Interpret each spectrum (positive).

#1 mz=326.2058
70.065 100 C4H8N+
72.081 10 C4H10N+
84.081 14 C5H10N+
86.097 32 C5H12N+
98.060 6 C5H8NO+
110.071 8 C5H8N3+
116.071 25 C5H10NO2+
120.081 6 C8H10N+
122.071 6 C6H8N3+
183.149 26 C10H19N2O+
211.144 32 C11H19N2O2+
213.123 94 C10H17N2O3+
214.127 12
326.208 9 C16H28N3O4+ precursor
Call: Tentatively Ile-Pro-Pro, CCC(C)C(N)C(=O)N1CCCC1C(=O)N1CCCC1C(=O)O or a related isomer (C16H27N3O4, [M+H]+). Likely class: Polypeptides. (p = 0.55). RT 41 s.
Ranked candidates for C16H27N3O4 [M+H]+: 55% Ile-Pro-Pro, CCC(C)C(N)C(=O)N1CCCC1C(=O)N1CCCC1C(=O)O; 13% Leu-Pro-Pro, CC(C)CC(N)C(=O)N1CCCC1C(=O)N1CCCC1C(=O)O; 32% none of these

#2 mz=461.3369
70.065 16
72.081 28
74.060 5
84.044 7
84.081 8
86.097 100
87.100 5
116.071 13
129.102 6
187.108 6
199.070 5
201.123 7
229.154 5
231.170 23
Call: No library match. Candidate ion formulas, none certain: C27H45N2O4+ 0.64. Top candidate: [M+H]+ of C27H44N2O4. Under C27H45N2O4+: fragment formulas: 231.170 C11H23N2O3+, 229.154 C11H21N2O3+, 201.123 C9H17N2O3+, 199.070 C8H11N2O4+, 187.108 C8H15N2O3+, 129.102 C6H13N2O+, 116.071 C5H10NO2+, 86.097 C5H12N+, 84.081 C5H10N+, 84.044 C4H6NO+, 74.060 C3H8NO+, 72.081 C4H10N+, 70.065 C4H8N+. RT 47 s.

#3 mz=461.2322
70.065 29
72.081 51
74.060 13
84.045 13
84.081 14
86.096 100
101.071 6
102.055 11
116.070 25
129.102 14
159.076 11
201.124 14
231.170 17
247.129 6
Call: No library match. No confident formula. By mass alone: 159.076 C6H11N2O3+, 116.070 C5H10NO2+, 102.055 C4H8NO2+, 101.071 C4H9N2O+, 86.096 C5H12N+, 84.081 C5H10N+, 84.045 C4H6NO+, 74.060 C3H8NO+, 72.081 C4H10N+, 70.065 C4H8N+. RT 48 s.

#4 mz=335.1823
70.065 29 C4H8N+
72.081 19 C4H10N+
86.097 55 C5H12N+
116.071 33 C5H10NO2+
120.081 32 C8H10N+
122.060 37 C7H8NO+
124.076 20 C7H10NO+
132.066 72 C5H10NO3+
132.102 20 C6H14NO2+
158.081 22 C7H12NO3+
177.102 25 C10H13N2O+
235.144 23 C13H19N2O2+
281.149 100 C14H21N2O4+
282.152 18
Call: Ion formula probably C14H27N2O7+. (p = 0.72). RT 49 s.

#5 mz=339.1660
70.065 34 C4H8N+
84.044 14 C4H6NO+
84.081 39 C5H10N+
86.097 32 C5H12N+
116.071 22 C5H10NO2+
120.081 100 C8H10N+
121.084 16
147.076 14 C5H11N2O3+
166.086 15 C9H12NO2+
177.102 77 C10H13N2O+
178.106 15
205.098 15 C11H13N2O2+
226.080 62 C7H13N3NaO4+
339.164 88 C13H24N4NaO5+ precursor
Call: C13H24N4NaO5+; most likely C13H24N4O5 as [M+Na]+. No structure assigned. (p = 0.72). RT 50 s.

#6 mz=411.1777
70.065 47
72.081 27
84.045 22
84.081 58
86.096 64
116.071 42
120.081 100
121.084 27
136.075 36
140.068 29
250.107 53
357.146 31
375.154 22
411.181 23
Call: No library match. No confident formula. Neutral losses: 3 H2O to 357.146. By mass alone: 120.081 C8H10N+, 116.071 C5H10NO2+, 86.096 C5H12N+, 84.081 C5H10N+, 84.045 C4H6NO+, 72.081 C4H10N+, 70.065 C4H8N+. RT 50 s.

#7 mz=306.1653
60.045 39 C2H6NO+
70.065 30 C4H8N+
72.081 26 C4H10N+
84.081 43 C5H10N+
86.096 100 C5H12N+
102.055 34 C4H8NO2+
102.091 33 C5H12NO+
129.066 27 C5H9N2O2+
132.102 54 C6H14NO2+
147.076 62 C5H11N2O3+
159.113 27 C7H15N2O2+
160.117 23
175.072 49 C6H11N2O4+
219.134 26 C9H19N2O4+
Call: Tentatively Ser-Ser-Ile, CCC(C)C(NC(=O)C(CO)NC(=O)C(N)CO)C(=O)O or a related isomer (C12H23N3O6, [M+H]+). (p = 0.51). RT 51 s.
Ranked candidates for C12H23N3O6 [M+H]+: 30% Ser-Ser-Leu, CC(C)CC(NC(=O)C(CO)NC(=O)C(N)CO)C(=O)O; 17% Ser-Ser-Ile, CCC(C)C(NC(=O)C(CO)NC(=O)C(N)CO)C(=O)O; 53% none of these

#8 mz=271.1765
70.065 43 C4H8N+
72.081 44 C4H10N+
84.044 8 C4H6NO+
84.081 16 C5H10N+
86.097 36 C5H12N+
116.071 100 C5H10NO2+
129.102 45 C6H13N2O+
152.071 11 C8H10NO2+
157.097 7 C7H13N2O2+
175.119 7 C6H15N4O2+
183.149 7 C10H19N2O+
185.165 7 C10H21N2O+
211.144 23 C11H19N2O2+
212.147 5
Call: C12H23N4O3+; most likely C12H22N4O3 as [M+H]+. No structure assigned. Likely class: Carboxylic acids and derivatives. (p = 0.80). RT 60 s.

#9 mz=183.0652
109.065 3
113.964 7
123.044 25 C7H7O2+
131.974 3
137.060 100 C8H9O2+
138.063 10
165.055 74 C9H9O3+
166.058 9
Call: [M+H]+ of C9H10O4; best candidate, uncertain: 3,5-Dihydroxyphenylpropionoic acid, O=C(O)CCc1cc(O)cc(O)c1. (p = 0.62). RT 76 s.
Ranked candidates for C9H10O4 [M+H]+: 62% 3,5-Dihydroxyphenylpropionoic acid, O=C(O)CCc1cc(O)cc(O)c1; 38% none of these

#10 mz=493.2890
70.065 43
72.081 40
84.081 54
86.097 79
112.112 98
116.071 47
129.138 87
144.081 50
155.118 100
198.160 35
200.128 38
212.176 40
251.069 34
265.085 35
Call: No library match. No confident formula. By mass alone: 144.081 C10H10N+, 129.138 C7H17N2+, 116.071 C5H10NO2+, 112.112 C7H14N+, 86.097 C5H12N+, 84.081 C5H10N+, 72.081 C4H10N+, 70.065 C4H8N+. RT 79 s.

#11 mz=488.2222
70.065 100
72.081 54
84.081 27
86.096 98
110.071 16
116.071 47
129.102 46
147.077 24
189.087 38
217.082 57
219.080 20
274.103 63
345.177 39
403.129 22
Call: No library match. No confident formula. By mass alone: 116.071 C5H10NO2+, 86.096 C5H12N+, 84.081 C5H10N+, 72.081 C4H10N+, 70.065 C4H8N+. RT 85 s.

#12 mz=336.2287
70.065 27 C4H8N+
72.081 20 C4H10N+
84.044 9 C4H6NO+
84.081 21 C5H10N+
86.060 11 C4H8NO+
86.097 32 C5H12N+
107.049 10 C7H7O+
116.071 13 C5H10NO2+
120.081 9 C8H10N+
129.102 15 C6H13N2O+
146.060 19 C9H8NO+
206.118 100 C12H16NO2+
207.121 13
336.228 77 C18H30N3O3+ precursor
Call: C18H30N3O3+; most likely C18H29N3O3 as [M+H]+. No structure assigned. (p = 0.74). RT 85 s.
Ranked candidates for C18H29N3O3 [M+H]+: 15% CC(=O)NCCCCNCCCNC(=O)CCc1ccc(O)cc1 (in silico); 3% CC(=O)NCCCNCCCCNC(=O)CCc1ccc(O)cc1 (in silico); 82% none of these

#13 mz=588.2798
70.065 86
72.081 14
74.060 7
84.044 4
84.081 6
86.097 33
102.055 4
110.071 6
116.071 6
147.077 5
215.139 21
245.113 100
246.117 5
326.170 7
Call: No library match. No confident formula. By mass alone: 116.071 C5H10NO2+, 86.097 C5H12N+, 84.081 C5H10N+, 74.060 C3H8NO+, 72.081 C4H10N+, 70.065 C4H8N+. RT 86 s.

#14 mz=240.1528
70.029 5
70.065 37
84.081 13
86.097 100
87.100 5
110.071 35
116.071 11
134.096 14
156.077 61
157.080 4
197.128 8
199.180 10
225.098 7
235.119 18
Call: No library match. No confident formula. By mass alone: 134.096 C9H12N+, 86.097 C5H12N+, 84.081 C5H10N+, 70.065 C4H8N+. RT 91 s.

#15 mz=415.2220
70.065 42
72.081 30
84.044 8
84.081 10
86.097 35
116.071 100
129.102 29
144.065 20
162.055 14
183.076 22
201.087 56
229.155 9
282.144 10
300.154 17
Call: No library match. Candidate ion formulas, none certain: C23H31N2O5+ 0.44. By mass alone: 144.065 C6H10NO3+, 116.071 C5H10NO2+, 86.097 C5H12N+, 84.081 C5H10N+, 84.044 C4H6NO+, 72.081 C4H10N+, 70.065 C4H8N+. RT 93 s.

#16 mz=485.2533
60.056 14
70.065 100 C4H8N+
72.081 24 C4H10N+
84.081 18 C5H10N+
86.097 33 C5H12N+
112.087 27 C5H10N3+
116.071 16 C5H10NO2+
120.081 26 C8H10N+
157.109 14 C6H13N4O+
187.108 12 C8H15N2O3+
259.155 28
305.160 13 C15H21N4O3+
322.187 24 C15H24N5O3+
485.251 58 C24H33N6O5+ precursor
Call: Likely Arg-Phe-Tyr, NC(N)=NCCCC(N)C(=O)NC(Cc1ccccc1)C(=O)NC(Cc1ccc(O)cc1)C(=O)O or a close isomer (C24H32N6O5, [M+H]+). Likely class: Polypeptides. (p = 0.74). RT 99 s.
Ranked candidates for C24H32N6O5 [M+H]+: 74% Arg-Phe-Tyr, NC(N)=NCCCC(N)C(=O)NC(Cc1ccccc1)C(=O)NC(Cc1ccc(O)cc1)C(=O)O; 26% none of these

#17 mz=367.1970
70.065 75 C4H8N+
72.081 31 C4H10N+
84.044 25 C4H6NO+
84.081 48 C5H10N+
86.097 100 C5H12N+
110.071 25 C5H8N3+
116.071 32 C5H10NO2+
120.081 59 C8H10N+
129.102 25 C6H13N2O+
155.043 27 C4H8N2NaO3+
233.165 17 C14H21N2O+
254.111 59 C9H17N3NaO4+
281.149 21 C14H21N2O4+
367.195 73 C15H28N4NaO5+ precursor
Call: C15H28N4NaO5+; most likely C15H28N4O5 as [M+Na]+. No structure assigned. (p = 0.73). RT 101 s.

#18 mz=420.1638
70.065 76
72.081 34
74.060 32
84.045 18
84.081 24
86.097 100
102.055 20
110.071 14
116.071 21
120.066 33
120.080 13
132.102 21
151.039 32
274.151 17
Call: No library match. No confident formula. By mass alone: 120.080 C8H10N+, 120.066 C4H10NO3+, 116.071 C5H10NO2+, 102.055 C4H8NO2+, 86.097 C5H12N+, 84.081 C5H10N+, 84.045 C4H6NO+, 74.060 C3H8NO+, 72.081 C4H10N+, 70.065 C4H8N+. RT 103 s.

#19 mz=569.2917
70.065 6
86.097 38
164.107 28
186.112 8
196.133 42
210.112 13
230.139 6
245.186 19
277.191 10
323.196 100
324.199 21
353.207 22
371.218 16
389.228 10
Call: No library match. No confident formula. Neutral losses: C12H20O10 to 245.186. By mass alone: 86.097 C5H12N+, 70.065 C4H8N+. RT 103 s.

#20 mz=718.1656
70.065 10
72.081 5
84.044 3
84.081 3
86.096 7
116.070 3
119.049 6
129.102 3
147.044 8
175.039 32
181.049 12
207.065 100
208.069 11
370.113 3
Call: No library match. No confident formula. By mass alone: 86.096 C5H12N+, 70.065 C4H8N+. RT 107 s.

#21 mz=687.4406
70.065 73 C4H8N+
72.081 23 C4H10N+
84.045 7 C4H6NO+
84.081 22 C5H10N+
86.060 6 C4H8NO+
86.097 59 C5H12N+
116.070 20 C5H10NO2+
129.102 16 C6H13N2O+
145.028 19 C9H5O2+
175.040 6 C10H7O3+
177.055 100 C10H9O3+
181.049 16 C9H9O4+
207.065 31 C11H11O4+
213.122 29 C10H17N2O3+
Call: C31H59N8O9+; most likely C31H58N8O9 as [M+H]+. No structure assigned. Likely class: Carboxylic acids and derivatives. A better scan would help confirm this. (p = 0.84). RT 110 s.

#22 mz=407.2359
70.065 69 C4H8N+
72.081 31 C4H10N+
84.045 17 C4H6NO+
84.081 53 C5H10N+
86.097 100 C5H12N+
110.071 19
116.071 30 C5H10NO2+
120.081 37 C8H10N+
129.102 38 C6H13N2O+
164.107 15 C10H14NO+
233.165 12
323.196 41 C17H27N2O4+
324.199 12
371.218 21 C18H31N2O6+
Call: Ion formula probably C18H35N2O8+. A better scan would help confirm this. (p = 0.72). RT 114 s.

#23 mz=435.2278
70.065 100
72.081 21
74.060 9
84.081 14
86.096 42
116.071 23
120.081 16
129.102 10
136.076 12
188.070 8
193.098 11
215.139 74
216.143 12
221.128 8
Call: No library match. Candidate ion formulas, none certain: C26H31N2O4+ 0.40. By mass alone: 120.081 C8H10N+, 116.071 C5H10NO2+, 86.096 C5H12N+, 84.081 C5H10N+, 74.060 C3H8NO+, 72.081 C4H10N+, 70.065 C4H8N+. RT 115 s.

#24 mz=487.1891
70.065 57 C4H8N+
72.081 37 C4H10N+
84.045 14 C4H6NO+
84.081 21 C5H10N+
86.097 100 C5H12N+
102.055 13 C4H8NO2+
110.071 10
116.071 23 C5H10NO2+
129.102 19 C6H13N2O+
130.065 41 C9H8N+
176.071 11 C10H10NO2+
201.124 11 C9H17N2O3+
215.139 38 C10H19N2O3+
228.134 10
Call: C21H31N2O11+; most likely C21H27NO11 as [M+NH4]+. No structure assigned. A better scan would help confirm this. (p = 0.71). RT 117 s.

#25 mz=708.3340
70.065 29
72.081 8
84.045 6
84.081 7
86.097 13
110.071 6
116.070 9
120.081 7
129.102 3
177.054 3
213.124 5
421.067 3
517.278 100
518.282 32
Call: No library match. No confident formula. By mass alone: 120.081 C8H10N+, 116.070 C5H10NO2+, 86.097 C5H12N+, 84.081 C5H10N+, 84.045 C4H6NO+, 72.081 C4H10N+, 70.065 C4H8N+. RT 120 s.

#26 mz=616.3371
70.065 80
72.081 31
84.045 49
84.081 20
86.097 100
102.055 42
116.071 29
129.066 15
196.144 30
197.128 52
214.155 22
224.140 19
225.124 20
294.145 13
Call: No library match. Candidate ion formulas, none certain: C36H46N3O6+ 0.13. By mass alone: 129.066 C5H9N2O2+, 116.071 C5H10NO2+, 102.055 C4H8NO2+, 86.097 C5H12N+, 84.081 C5H10N+, 84.045 C4H6NO+, 72.081 C4H10N+, 70.065 C4H8N+. RT 128 s.

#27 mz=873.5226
70.065 27 C4H8N+
86.097 86 C5H12N+
104.053 13 C4H10NS+
120.081 14 C8H10N+
129.102 22 C6H13N2O+
172.115 19 C9H18NS+
199.181 20 C11H23N2O+
204.134 22 C8H18N3O3+
217.137 100 C10H21N2OS+
227.175 15 C12H23N2O2+
245.132 99
315.165 15
358.216 26
403.230 13
Call: Ion formula probably C39H73N10O10S+. (p = 0.78). RT 133 s.

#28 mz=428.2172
70.065 31 C4H8N+
72.081 67 C4H10N+
84.081 8 C5H10N+
86.097 30 C5H12N+
116.071 63 C5H10NO2+
120.081 100 C8H10N+
121.084 10
169.043 6
182.081 6 C9H12NO3+
197.038 19
219.149 48 C13H19N2O+
220.153 8
247.144 16 C14H19N2O2+
268.111 8 C20H14N+
Call: Tentatively Val-Phe-Tyr, CC(C)C(N)C(=O)NC(Cc1ccccc1)C(=O)NC(Cc1ccc(O)cc1)C(=O)O or a related isomer (C23H29N3O5, [M+H]+). (p = 0.63). RT 135 s.
Ranked candidates for C23H29N3O5 [M+H]+: 63% Val-Phe-Tyr, CC(C)C(N)C(=O)NC(Cc1ccccc1)C(=O)NC(Cc1ccc(O)cc1)C(=O)O; 9% Phe-Val-Tyr, CC(C)C(NC(=O)C(N)Cc1ccccc1)C(=O)NC(Cc1ccc(O)cc1)C(=O)O; 28% none of these

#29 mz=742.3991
70.065 100 C4H8N+
72.081 19 C4H10N+
86.097 23 C5H12N+
116.071 9 C5H10NO2+
120.081 9 C8H10N+
145.028 17 C9H5O2+
169.134 59 C9H17N2O+
177.055 85 C10H9O3+
178.058 14
197.128 55 C10H17N2O2+
245.077 25
296.197 19 C15H26N3O3+
342.131 13
441.200 13 C19H29N4O8+
Call: C33H56N7O12+; most likely C33H55N7O12 as [M+H]+. No structure assigned. A better scan would help confirm this. (p = 0.90). RT 156 s.

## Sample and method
Organism: Mus musculus
Mass spectrometer: Q Exactive
Preparation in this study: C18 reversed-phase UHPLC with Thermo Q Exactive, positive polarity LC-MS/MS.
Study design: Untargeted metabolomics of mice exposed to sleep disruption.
Treatment: sleep disruption (group not specified)
Method: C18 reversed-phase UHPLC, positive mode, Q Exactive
Strain: C57BL/6N
Study: ONR MouseStudy
